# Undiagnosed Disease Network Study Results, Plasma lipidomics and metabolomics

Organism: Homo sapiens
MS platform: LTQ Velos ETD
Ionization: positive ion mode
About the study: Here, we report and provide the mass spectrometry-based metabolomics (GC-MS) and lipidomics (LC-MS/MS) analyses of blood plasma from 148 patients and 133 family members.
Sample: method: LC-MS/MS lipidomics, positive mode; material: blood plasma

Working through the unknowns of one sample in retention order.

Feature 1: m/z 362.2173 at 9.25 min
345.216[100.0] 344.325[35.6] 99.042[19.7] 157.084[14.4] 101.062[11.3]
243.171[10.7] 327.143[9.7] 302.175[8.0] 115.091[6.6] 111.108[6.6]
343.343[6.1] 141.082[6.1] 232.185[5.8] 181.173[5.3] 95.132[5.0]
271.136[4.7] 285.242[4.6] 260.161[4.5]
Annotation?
Composition C17H32NO7+; not identified further. This scan alone may not settle the call. Estimated probability 0.95.

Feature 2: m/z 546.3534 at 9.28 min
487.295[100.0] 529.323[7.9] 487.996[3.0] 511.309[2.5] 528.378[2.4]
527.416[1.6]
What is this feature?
Composition C26H54NNaO7P+; not identified further. This scan alone may not settle the call. Much of the strong signal is not assigned to this ion.

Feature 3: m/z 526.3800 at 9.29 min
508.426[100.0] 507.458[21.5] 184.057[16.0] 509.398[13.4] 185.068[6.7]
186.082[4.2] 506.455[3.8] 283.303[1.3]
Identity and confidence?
Tentative composition C26H55NO7P+. The selected precursor is its M+2 isotope peak.

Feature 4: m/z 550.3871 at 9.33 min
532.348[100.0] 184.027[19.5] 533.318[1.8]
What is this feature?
Composition C28H57NO7P+; not identified further. This scan alone may not settle the call.

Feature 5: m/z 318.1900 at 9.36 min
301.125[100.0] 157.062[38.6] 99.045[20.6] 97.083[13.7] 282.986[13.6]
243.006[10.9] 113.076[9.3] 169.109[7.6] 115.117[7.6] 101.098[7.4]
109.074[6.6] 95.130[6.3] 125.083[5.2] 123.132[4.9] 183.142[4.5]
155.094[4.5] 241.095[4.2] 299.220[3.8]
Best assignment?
Composition C15H28NO6+; not identified further. This scan alone may not settle the call. Much of the strong signal is not assigned to this ion.

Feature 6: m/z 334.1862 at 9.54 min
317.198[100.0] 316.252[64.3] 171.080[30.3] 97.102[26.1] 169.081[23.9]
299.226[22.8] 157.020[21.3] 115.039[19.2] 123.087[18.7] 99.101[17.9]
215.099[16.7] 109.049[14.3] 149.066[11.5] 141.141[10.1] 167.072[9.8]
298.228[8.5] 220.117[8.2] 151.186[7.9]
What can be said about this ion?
Fragments with one fitting formula: 115.039 C5H7O3+, 109.049 C3H9O4+, 97.102 C7H13+.

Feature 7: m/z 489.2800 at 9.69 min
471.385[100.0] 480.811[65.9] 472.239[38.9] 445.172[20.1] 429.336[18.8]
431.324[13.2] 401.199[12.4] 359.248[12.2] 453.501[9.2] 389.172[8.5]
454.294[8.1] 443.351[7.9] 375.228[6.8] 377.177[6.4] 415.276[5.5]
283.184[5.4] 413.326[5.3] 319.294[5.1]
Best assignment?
Tentative composition C26H42NaO7+. This scan alone may not settle the call.

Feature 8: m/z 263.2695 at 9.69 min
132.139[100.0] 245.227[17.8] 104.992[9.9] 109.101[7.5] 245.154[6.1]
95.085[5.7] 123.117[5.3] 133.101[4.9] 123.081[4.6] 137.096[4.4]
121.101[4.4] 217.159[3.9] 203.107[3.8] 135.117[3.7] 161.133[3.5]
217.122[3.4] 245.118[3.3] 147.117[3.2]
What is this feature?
Tentative composition C14H35N2O2+. Estimated probability 0.74.
Peak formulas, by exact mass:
  132.139 C7H18NO+ (loss of C7H17NO)
  123.117 C9H15+ (loss of C5H20N2O2)
  121.101 C9H13+ (loss of C5H22N2O2)
  109.101 C8H13+ (loss of C6H22N2O2)
  95.085 C7H11+ (loss of C7H24N2O2)
